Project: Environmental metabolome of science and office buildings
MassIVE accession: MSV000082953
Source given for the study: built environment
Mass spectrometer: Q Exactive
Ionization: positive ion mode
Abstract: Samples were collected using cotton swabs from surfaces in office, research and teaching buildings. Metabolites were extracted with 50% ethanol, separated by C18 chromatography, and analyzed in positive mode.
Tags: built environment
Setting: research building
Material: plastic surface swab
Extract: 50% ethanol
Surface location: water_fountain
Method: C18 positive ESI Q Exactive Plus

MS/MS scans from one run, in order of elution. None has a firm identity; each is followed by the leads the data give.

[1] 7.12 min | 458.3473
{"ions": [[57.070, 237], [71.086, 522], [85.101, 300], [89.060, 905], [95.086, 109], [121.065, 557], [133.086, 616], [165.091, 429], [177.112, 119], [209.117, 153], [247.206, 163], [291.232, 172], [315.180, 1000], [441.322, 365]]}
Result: [M+NH4]+ of C25H44O6; a weak lead is CCCCCCCCCc1ccc(OCCOCCOCCOCCOCCO)cc1 or something close to it. Class: Benzene and substituted derivatives. Estimated probability 0.51.
Assigned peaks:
- 57.070 C4H9+
- 71.086 C5H11+
- 85.101 C6H13+
- 95.086 C7H11+
- 121.065 C8H9O+
- 165.091 C10H13O2+
- 209.117 C12H17O3+
- 247.206 C17H27O+
- 315.180 C16H27O6+
- 441.322 C25H45O6+ (loss of NH3)
Ranked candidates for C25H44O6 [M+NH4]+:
- 28% CCCCCCC(C)(C)c1ccc(OCCOCCOCCOCCOCCO)cc1
- 14% CCCCCCCCCc1ccc(OCCOCCOCCOCCOCCO)cc1
- 58% none of these

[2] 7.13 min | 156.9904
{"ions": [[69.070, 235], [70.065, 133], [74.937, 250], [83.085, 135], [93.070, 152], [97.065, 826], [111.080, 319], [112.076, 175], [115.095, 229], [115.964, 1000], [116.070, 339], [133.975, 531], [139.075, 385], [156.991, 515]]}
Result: Likely inorganic or metal-containing ion. A better scan would help confirm this. Estimated probability 0.78.

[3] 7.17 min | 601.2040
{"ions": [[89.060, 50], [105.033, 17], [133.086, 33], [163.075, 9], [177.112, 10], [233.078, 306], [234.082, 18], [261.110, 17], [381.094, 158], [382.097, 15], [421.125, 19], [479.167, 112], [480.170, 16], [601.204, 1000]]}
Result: C32H34NaO10+; most likely C32H34O10 as [M+Na]+. No structure assigned. Another ion of the same compound would help confirm this. Estimated probability 0.84.
Assigned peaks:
- 89.060 C4H9O2+
- 105.033 C7H5O+
- 133.086 C6H13O3+
- 233.078 C11H14NaO4+
- 261.110 C13H18NaO4+
- 381.094 C19H18NaO7+
- 421.125 C22H22NaO7+
- 479.167 C25H28NaO8+
- 601.204 C32H34NaO10+ precursor

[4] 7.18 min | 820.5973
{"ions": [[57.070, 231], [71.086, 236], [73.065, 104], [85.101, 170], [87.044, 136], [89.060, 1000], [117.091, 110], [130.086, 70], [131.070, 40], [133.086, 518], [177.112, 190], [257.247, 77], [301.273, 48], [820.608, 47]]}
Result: C40H86NO15+; most likely C40H82O15 as [M+NH4]+. No structure assigned. Estimated probability 0.88.
Assigned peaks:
- 57.070 C4H9+
- 71.086 C5H11+
- 73.065 C4H9O+
- 85.101 C6H13+
- 87.044 C4H7O2+
- 89.060 C4H9O2+
- 117.091 C6H13O2+
- 133.086 C6H13O3+
- 177.112 C8H17O4+
- 257.247 C16H33O2+
- 301.273 C18H37O3+
- 820.608 C40H86NO15+ precursor
Ranked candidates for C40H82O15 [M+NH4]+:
- 42% CCCCCCCCCCCCOCCOCCOCCOCCOCCOCCOCCOCCOCCOCCOCCOCCOCCOCCO
- 58% none of these

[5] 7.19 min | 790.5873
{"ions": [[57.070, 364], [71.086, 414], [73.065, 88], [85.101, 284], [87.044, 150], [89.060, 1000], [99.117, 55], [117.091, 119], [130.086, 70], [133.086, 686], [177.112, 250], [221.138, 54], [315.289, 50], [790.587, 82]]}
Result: C39H84NO14+; most likely C39H80O14 as [M+NH4]+. No structure assigned. Estimated probability 0.90.
Assigned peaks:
- 57.070 C4H9+
- 71.086 C5H11+
- 73.065 C4H9O+
- 85.101 C6H13+
- 87.044 C4H7O2+
- 89.060 C4H9O2+
- 99.117 C7H15+
- 117.091 C6H13O2+
- 133.086 C6H13O3+
- 177.112 C8H17O4+
- 221.138 C10H21O5+
- 315.289 C19H39O3+
- 790.587 C39H84NO14+ precursor
Ranked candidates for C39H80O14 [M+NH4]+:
- 26% CCCCCCCCCCCCCOCCOCCOCCOCCOCCOCCOCCOCCOCCOCCOCCOCCOCCO
- 5% CC(C)CCCCCCCCCCOCCOCCOCCOCCOCCOCCOCCOCCOCCOCCOCCOCCOCCO
- 69% none of these

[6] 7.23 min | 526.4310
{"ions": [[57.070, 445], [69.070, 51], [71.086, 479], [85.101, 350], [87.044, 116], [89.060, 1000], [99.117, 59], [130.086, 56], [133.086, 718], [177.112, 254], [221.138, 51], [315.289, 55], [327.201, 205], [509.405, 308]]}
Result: [M+NH4]+ of C27H56O8; a weak lead is CCCCCCCCCCCCCOCCOCCOCCOCCOCCOCCOCCO or something close to it. Estimated probability 0.68.
Assigned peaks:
- 57.070 C4H9+
- 69.070 C5H9+
- 71.086 C5H11+
- 85.101 C6H13+
- 87.044 C4H7O2+
- 99.117 C7H15+
- 327.201 C14H31O8+
- 509.405 C27H57O8+ (loss of NH3)
Ranked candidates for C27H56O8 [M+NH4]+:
- 68% CCCCCCCCCCCCCOCCOCCOCCOCCOCCOCCOCCO
- 4% CC(C)CCCCCCCCCCOCCOCCOCCOCCOCCOCCOCCO
- 28% none of these

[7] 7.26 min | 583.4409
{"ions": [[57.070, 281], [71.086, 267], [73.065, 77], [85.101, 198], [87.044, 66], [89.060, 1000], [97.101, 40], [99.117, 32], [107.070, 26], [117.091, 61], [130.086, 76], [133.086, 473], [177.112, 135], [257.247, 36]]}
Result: Likely Polidocanol, CCCCCCCCCCCCOCCOCCOCCOCCOCCOCCOCCOCCOCCO or a close isomer (C30H62O10, [M+H]+). Estimated probability 0.86.
Assigned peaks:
- 57.070 C4H9+
- 71.086 C5H11+
- 73.065 C4H9O+
- 85.101 C6H13+
- 87.044 C4H7O2+
- 89.060 C4H9O2+
- 97.101 C7H13+
- 117.091 C6H13O2+
- 133.086 C6H13O3+
- 177.112 C8H17O4+
Ranked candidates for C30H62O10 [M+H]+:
- 86% Polidocanol, CCCCCCCCCCCCOCCOCCOCCOCCOCCOCCOCCOCCOCCO
- 14% none of these

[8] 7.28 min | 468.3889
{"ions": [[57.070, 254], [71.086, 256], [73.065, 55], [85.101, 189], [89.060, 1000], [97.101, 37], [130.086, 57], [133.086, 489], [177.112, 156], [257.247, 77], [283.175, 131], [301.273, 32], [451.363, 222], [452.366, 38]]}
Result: [M+NH4]+ of C24H50O7; a weak lead is Hexaethylene glycol monododecyl ether, CCCCCCCCCCCCOCCOCCOCCOCCOCCOCCO or something close to it. Class: Organooxygen compounds. Estimated probability 0.57.
Assigned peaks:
- 57.070 C4H9+
- 71.086 C5H11+
- 73.065 C4H9O+
- 85.101 C6H13+
- 257.247 C16H33O2+
- 283.175 C12H27O7+
- 451.363 C24H51O7+ (loss of NH3)
Ranked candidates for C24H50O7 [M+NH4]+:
- 57% Hexaethylene glycol monododecyl ether, CCCCCCCCCCCCOCCOCCOCCOCCOCCOCCO
- 43% none of these

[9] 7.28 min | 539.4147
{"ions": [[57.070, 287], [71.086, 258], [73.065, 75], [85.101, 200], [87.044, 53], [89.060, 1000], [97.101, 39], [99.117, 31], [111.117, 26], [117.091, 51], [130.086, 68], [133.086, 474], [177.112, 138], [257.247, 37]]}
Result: Likely Octaethylene glycol monododecyl ether, CCCCCCCCCCCCOCCOCCOCCOCCOCCOCCOCCOCCO or a close isomer (C28H58O9, [M+H]+). Class: Organooxygen compounds. Estimated probability 0.71.
Assigned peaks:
- 57.070 C4H9+
- 71.086 C5H11+
- 73.065 C4H9O+
- 85.101 C6H13+
- 87.044 C4H7O2+
- 89.060 C4H9O2+
- 117.091 C6H13O2+
- 133.086 C6H13O3+
- 177.112 C8H17O4+
Ranked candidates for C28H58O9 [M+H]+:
- 71% Octaethylene glycol monododecyl ether, CCCCCCCCCCCCOCCOCCOCCOCCOCCOCCOCCOCCO
- 29% none of these

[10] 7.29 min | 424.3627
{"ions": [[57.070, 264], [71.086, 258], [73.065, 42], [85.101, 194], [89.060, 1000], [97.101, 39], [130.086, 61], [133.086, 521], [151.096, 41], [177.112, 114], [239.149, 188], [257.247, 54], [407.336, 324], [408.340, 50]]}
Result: Likely Laureth-5, CCCCCCCCCCCCOCCOCCOCCOCCOCCO or a close isomer (C22H46O6, [M+NH4]+). Class: Organooxygen compounds. Estimated probability 0.80.
Assigned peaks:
- 57.070 C4H9+
- 71.086 C5H11+
- 73.065 C4H9O+
- 85.101 C6H13+
- 151.096 C6H15O4+
- 239.149 C10H23O6+
- 407.336 C22H47O6+ (loss of NH3)
Ranked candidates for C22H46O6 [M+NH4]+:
- 80% Laureth-5, CCCCCCCCCCCCOCCOCCOCCOCCOCCO
- 20% none of these

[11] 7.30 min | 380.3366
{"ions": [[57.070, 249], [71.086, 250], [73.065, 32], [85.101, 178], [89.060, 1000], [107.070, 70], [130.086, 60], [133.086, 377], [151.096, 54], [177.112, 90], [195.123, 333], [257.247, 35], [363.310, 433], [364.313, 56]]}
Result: Likely 3,6,9,12-Tetraoxatetracosan-1-ol, CCCCCCCCCCCCOCCOCCOCCOCCO or a close isomer (C20H42O5, [M+NH4]+). Class: Organooxygen compounds. Estimated probability 0.81.
Assigned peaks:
- 57.070 C4H9+
- 71.086 C5H11+
- 85.101 C6H13+
- 107.070 C4H11O3+
- 151.096 C6H15O4+
- 195.123 C8H19O5+
- 363.310 C20H43O5+ (loss of NH3)
Ranked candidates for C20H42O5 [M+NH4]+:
- 81% 3,6,9,12-Tetraoxatetracosan-1-ol, CCCCCCCCCCCCOCCOCCOCCOCCO
- 6% 2-[2-[2-[2-(3-methylundecoxy)ethoxy]ethoxy]ethoxy]ethanol, CCCCCCCCC(C)CCOCCOCCOCCOCCO
- 13% none of these

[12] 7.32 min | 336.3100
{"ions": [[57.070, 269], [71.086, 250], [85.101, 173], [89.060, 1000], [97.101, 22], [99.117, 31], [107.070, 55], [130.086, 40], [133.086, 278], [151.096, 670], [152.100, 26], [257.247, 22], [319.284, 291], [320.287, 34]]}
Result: [M+NH4]+ of C18H38O4; a weak lead is Triethylene Glycol Monododecyl Ether, CCCCCCCCCCCCOCCOCCOCCO or something close to it. Class: Organooxygen compounds. Estimated probability 0.52.
Assigned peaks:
- 57.070 C4H9+
- 71.086 C5H11+
- 85.101 C6H13+
- 107.070 C4H11O3+
- 151.096 C6H15O4+
- 319.284 C18H39O4+ (loss of NH3)
Ranked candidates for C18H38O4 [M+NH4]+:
- 52% Triethylene Glycol Monododecyl Ether, CCCCCCCCCCCCOCCOCCOCCO
- 6% 2-[2-[2-(10-methylundecoxy)ethoxy]ethoxy]ethanol, CC(C)CCCCCCCCCOCCOCCOCCO
- 5% 2-[2-[2-(3-methylundecoxy)ethoxy]ethoxy]ethanol, CCCCCCCCC(C)CCOCCOCCOCCO
- 4% 2-[2-[2-(9-methylundecoxy)ethoxy]ethoxy]ethanol, CCC(C)CCCCCCCCOCCOCCOCCO
- 3% 2-[2-[2-(5-methylundecoxy)ethoxy]ethoxy]ethanol, CCCCCCC(C)CCCCOCCOCCOCCO
- 30% none of these

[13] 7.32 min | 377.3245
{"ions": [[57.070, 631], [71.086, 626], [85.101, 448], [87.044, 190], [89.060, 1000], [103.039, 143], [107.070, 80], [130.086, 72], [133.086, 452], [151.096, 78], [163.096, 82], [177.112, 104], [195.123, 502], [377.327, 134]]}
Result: [M+H]+ of C21H44O5; a weak lead is 2-[2-[2-(2-tridecoxyethoxy)ethoxy]ethoxy]ethanol, CCCCCCCCCCCCCOCCOCCOCCOCCO or something close to it. Estimated probability 0.56.
Assigned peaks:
- 57.070 C4H9+
- 71.086 C5H11+
- 85.101 C6H13+
- 87.044 C4H7O2+
- 103.039 C4H7O3+
- 107.070 C4H11O3+
- 151.096 C6H15O4+
- 163.096 C7H15O4+
- 195.123 C8H19O5+
- 377.327 C21H45O5+ precursor
Ranked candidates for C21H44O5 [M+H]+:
- 56% 2-[2-[2-(2-tridecoxyethoxy)ethoxy]ethoxy]ethanol, CCCCCCCCCCCCCOCCOCCOCCOCCO
- 44% none of these

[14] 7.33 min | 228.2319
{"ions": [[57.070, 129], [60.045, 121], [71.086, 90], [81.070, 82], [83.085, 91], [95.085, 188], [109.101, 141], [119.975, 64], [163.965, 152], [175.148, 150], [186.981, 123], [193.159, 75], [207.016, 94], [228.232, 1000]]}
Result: Best ion formula, uncertain: C14H30NO+.

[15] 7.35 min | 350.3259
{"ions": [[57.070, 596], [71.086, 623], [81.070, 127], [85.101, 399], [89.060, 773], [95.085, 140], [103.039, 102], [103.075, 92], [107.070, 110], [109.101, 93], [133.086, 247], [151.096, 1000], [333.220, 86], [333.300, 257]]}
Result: [M+NH4]+ of C19H40O4; a weak lead is 2-[2-(2-tridecoxyethoxy)ethoxy]ethanol, CCCCCCCCCCCCCOCCOCCOCCO or something close to it. Estimated probability 0.55.
Assigned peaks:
- 57.070 C4H9+
- 71.086 C5H11+
- 81.070 C6H9+
- 85.101 C6H13+
- 95.085 C7H11+
- 103.039 C4H7O3+
- 103.075 C5H11O2+
- 107.070 C4H11O3+
- 109.101 C8H13+
- 151.096 C6H15O4+
- 333.300 C19H41O4+ (loss of NH3)
Ranked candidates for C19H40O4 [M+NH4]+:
- 55% 2-[2-(2-tridecoxyethoxy)ethoxy]ethanol, CCCCCCCCCCCCCOCCOCCOCCO
- 7% 2-[2-[2-(11-methyldodecoxy)ethoxy]ethoxy]ethanol, CC(C)CCCCCCCCCCOCCOCCOCCO
- 38% none of these

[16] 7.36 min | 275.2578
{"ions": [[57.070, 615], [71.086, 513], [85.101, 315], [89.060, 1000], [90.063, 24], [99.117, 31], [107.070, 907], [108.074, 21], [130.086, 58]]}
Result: Likely 2-(2-dodecoxyethoxy)ethanol, CCCCCCCCCCCCOCCOCCO or a close isomer (C16H34O3, [M+H]+). Estimated probability 0.77.
Assigned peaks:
- 57.070 C4H9+
- 71.086 C5H11+
- 85.101 C6H13+
- 107.070 C4H11O3+
Ranked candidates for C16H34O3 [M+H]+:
- 77% 2-(2-dodecoxyethoxy)ethanol, CCCCCCCCCCCCOCCOCCO
- 23% none of these

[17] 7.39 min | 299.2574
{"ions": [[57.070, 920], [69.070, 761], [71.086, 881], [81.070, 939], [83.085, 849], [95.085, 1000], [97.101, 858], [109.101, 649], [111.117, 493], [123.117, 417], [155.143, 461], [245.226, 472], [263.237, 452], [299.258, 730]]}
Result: C18H35O3+; most likely C18H34O3 as [M+H]+. No structure assigned. Class: Fatty Acyls. Estimated probability 0.84.
Assigned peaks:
- 57.070 C4H9+
- 69.070 C5H9+
- 71.086 C5H11+
- 81.070 C6H9+
- 83.085 C6H11+
- 95.085 C7H11+
- 97.101 C7H13+
- 109.101 C8H13+
- 111.117 C8H15+
- 123.117 C9H15+
- 155.143 C10H19O+
- 245.226 C18H29+ (loss of 3 H2O)
- 263.237 C18H31O+ (loss of 2 H2O)
- 299.258 C18H35O3+ precursor
Ranked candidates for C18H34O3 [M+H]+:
- 30% 9-Oxooctadecanoic acid, CCCCCCCCCC(=O)CCCCCCCC(=O)O
- 5% 10-Oxooctadecanoic acid, CCCCCCCCC(=O)CCCCCCCCC(=O)O
- 4% FA 18:1+1O, CCCCCCCCC1OC1CCCCCCCC(=O)O
- 61% none of these

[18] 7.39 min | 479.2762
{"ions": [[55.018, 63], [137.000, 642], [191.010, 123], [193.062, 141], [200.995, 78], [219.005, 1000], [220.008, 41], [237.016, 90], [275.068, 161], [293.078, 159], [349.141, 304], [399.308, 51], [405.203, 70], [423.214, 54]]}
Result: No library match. Formula candidates: C23H44O8P+, score 0.64. Top candidate: [M+H]+ of C23H43O8P. Under C23H44O8P+: peaks explained: 423.214 C19H36O8P+, 405.203 C19H34O7P+, 349.141 C15H26O7P+, 293.078 C11H18O7P+, 237.016 C7H10O7P+, 219.005 C7H8O6P+, 200.995 C7H6O5P+, 193.062 C7H14O4P+, 191.010 C6H8O5P+, 137.000 C3H6O4P+, 55.018 C3H3O+.

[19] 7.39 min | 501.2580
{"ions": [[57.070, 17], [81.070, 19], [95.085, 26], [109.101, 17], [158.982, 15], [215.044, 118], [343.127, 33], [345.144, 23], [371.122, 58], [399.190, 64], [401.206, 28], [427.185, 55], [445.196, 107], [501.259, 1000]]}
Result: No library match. Formula: undetermined. Neutral losses: C4H8 to 445.196. Fragments with one fitting formula: 109.101 C8H13+, 95.085 C7H11+, 81.070 C6H9+, 57.070 C4H9+.

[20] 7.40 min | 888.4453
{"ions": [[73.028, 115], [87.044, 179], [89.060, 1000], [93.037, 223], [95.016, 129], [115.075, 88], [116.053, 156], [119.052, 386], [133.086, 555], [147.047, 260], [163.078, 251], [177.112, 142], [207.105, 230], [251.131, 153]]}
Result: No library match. Formula: undetermined. Fragments with one fitting formula: 133.086 C6H13O3+, 115.075 C6H11O2+, 89.060 C4H9O2+, 87.044 C4H7O2+, 73.028 C3H5O2+.

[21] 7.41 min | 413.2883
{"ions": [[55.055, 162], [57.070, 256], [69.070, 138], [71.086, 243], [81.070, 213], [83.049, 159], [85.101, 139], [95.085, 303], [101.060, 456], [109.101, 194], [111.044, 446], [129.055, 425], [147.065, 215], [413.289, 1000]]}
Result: Best ion formula, uncertain: C23H41O6+.
Assigned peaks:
- 55.055 C4H7+
- 57.070 C4H9+
- 69.070 C5H9+
- 71.086 C5H11+
- 81.070 C6H9+
- 83.049 C5H7O+
- 85.101 C6H13+
- 95.085 C7H11+
- 101.060 C5H9O2+
- 109.101 C8H13+
- 111.044 C6H7O2+
- 129.055 C6H9O3+
- 147.065 C6H11O4+
- 413.289 C23H41O6+ precursor

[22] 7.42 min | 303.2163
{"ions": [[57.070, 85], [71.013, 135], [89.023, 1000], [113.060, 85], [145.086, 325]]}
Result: [M+H]+ of C16H30O5; best candidate, uncertain: dibutyl 2-butoxybutanedioate, CCCCOC(=O)CC(OCCCC)C(=O)OCCCC. Estimated probability 0.60.
Assigned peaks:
- 57.070 C4H9+
- 71.013 C3H3O2+
- 89.023 C3H5O3+
- 113.060 C6H9O2+
- 145.086 C7H13O3+
Ranked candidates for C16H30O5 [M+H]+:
- 60% dibutyl 2-butoxybutanedioate, CCCCOC(=O)CC(OCCCC)C(=O)OCCCC
- 9% bis(2-methylpropyl) 2-(2-methylpropoxy)butanedioate, CC(C)COC(=O)CC(OCC(C)C)C(=O)OCC(C)C
- 31% none of these

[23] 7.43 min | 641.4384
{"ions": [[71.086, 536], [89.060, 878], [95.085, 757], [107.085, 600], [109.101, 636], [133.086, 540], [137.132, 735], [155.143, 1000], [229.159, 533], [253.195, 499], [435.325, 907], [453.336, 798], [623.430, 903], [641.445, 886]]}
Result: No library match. Formula: undetermined. Fragments with one fitting formula: 155.143 C10H19O+, 137.132 C10H17+, 133.086 C6H13O3+, 109.101 C8H13+, 107.085 C8H11+, 95.085 C7H11+, 89.060 C4H9O2+, 71.086 C5H11+.

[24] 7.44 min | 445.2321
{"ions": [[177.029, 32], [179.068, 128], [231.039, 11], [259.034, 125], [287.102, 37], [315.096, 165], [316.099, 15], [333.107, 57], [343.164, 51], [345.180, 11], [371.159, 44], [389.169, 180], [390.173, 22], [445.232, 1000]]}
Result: [M+Na]+ of C20H39O7P; best candidate, uncertain: dibutyl 2-dibutoxyphosphorylbutanedioate, CCCCOC(=O)CC(C(=O)OCCCC)P(=O)(OCCCC)OCCCC. Class: Organic phosphonic acids and derivatives. Estimated probability 0.54.
Assigned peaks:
- 177.029 C4H11NaO4P+
- 179.068 C8H12NaO3+
- 231.039 C7H13NaO5P+
- 259.034 C8H13NaO6P+
- 287.102 C11H21NaO5P+
- 315.096 C12H21NaO6P+
- 333.107 C12H23NaO7P+
- 343.164 C15H29NaO5P+
- 345.180 C15H31NaO5P+
- 371.159 C16H29NaO6P+ (loss of C4H10O)
- 389.169 C16H31NaO7P+ (loss of C4H8)
- 445.232 C20H39NaO7P+ precursor
Ranked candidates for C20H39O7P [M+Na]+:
- 54% dibutyl 2-dibutoxyphosphorylbutanedioate, CCCCOC(=O)CC(C(=O)OCCCC)P(=O)(OCCCC)OCCCC
- 6% CC(C)COC(=O)CC(C(=O)OCC(C)C)P(=O)(OCC(C)C)OCC(C)C (in silico)
- 40% none of these

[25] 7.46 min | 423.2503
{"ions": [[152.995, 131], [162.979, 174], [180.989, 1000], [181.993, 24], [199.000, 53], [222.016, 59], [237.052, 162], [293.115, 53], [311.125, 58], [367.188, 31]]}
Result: [M+H]+ of C20H39O7P, probably dibutyl 2-dibutoxyphosphorylbutanedioate, CCCCOC(=O)CC(C(=O)OCCCC)P(=O)(OCCCC)OCCCC. Estimated probability 0.75.
Assigned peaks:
- 152.995 C3H6O5P+
- 162.979 C4H4O5P+
- 180.989 C4H6O6P+
- 199.000 C4H8O7P+
- 237.052 C8H14O6P+
- 293.115 C12H22O6P+
- 311.125 C12H24O7P+
Ranked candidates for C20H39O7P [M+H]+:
- 75% dibutyl 2-dibutoxyphosphorylbutanedioate, CCCCOC(=O)CC(C(=O)OCCCC)P(=O)(OCCCC)OCCCC
- 25% none of these

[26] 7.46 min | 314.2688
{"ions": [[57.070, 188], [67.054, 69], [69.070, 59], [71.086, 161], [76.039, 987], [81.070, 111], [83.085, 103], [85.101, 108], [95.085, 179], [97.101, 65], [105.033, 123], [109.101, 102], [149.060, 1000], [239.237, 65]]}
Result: Ion formula C18H36NO3+; adduct and structure open. Class: Carboxylic acids and derivatives. Estimated probability 1.00.
Assigned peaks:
- 57.070 C4H9+
- 67.054 C5H7+
- 69.070 C5H9+
- 71.086 C5H11+
- 76.039 C2H6NO2+
- 81.070 C6H9+
- 83.085 C6H11+
- 85.101 C6H13+
- 95.085 C7H11+
- 97.101 C7H13+
- 105.033 C7H5O+
- 109.101 C8H13+
- 239.237 C16H31O+ (loss of C2H5NO2)

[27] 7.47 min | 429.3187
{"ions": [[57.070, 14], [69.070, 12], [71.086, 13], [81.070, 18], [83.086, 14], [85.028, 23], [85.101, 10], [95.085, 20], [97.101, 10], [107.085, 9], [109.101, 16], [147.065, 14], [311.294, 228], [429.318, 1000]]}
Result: [M+Na]+ of C22H46O6; a weak lead is Laureth-5, CCCCCCCCCCCCOCCOCCOCCOCCOCCO or something close to it. Estimated probability 0.59.
Assigned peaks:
- 57.070 C4H9+
- 69.070 C5H9+
- 71.086 C5H11+
- 81.070 C6H9+
- 83.086 C6H11+
- 85.028 C4H5O2+
- 85.101 C6H13+
- 95.085 C7H11+
- 97.101 C7H13+
- 109.101 C8H13+
- 147.065 C6H11O4+
- 311.294 C20H39O2+
- 429.318 C22H46NaO6+ precursor
Ranked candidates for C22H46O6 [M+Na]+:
- 59% Laureth-5, CCCCCCCCCCCCOCCOCCOCCOCCOCCO
- 41% none of these

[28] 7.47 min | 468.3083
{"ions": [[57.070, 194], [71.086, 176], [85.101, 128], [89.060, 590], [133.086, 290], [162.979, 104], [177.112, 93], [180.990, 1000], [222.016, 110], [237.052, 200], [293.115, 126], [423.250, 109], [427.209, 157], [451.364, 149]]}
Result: Best ion formula, uncertain: C22H47NO7P+. Estimated probability 0.51.
Assigned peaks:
- 57.070 C4H9+
- 71.086 C5H11+
- 85.101 C6H13+
- 89.060 C4H9O2+
- 133.086 C6H13O3+
- 162.979 C4H4O5P+
- 177.112 C8H17O4+
- 180.990 C4H6O6P+
- 237.052 C8H14O6P+
- 423.250 C20H40O7P+ (loss of C2H7N)

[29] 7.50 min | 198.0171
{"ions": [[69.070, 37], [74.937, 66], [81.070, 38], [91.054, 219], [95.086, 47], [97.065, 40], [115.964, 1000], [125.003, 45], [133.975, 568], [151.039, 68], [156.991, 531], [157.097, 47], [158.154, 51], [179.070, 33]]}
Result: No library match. Formula: undetermined.
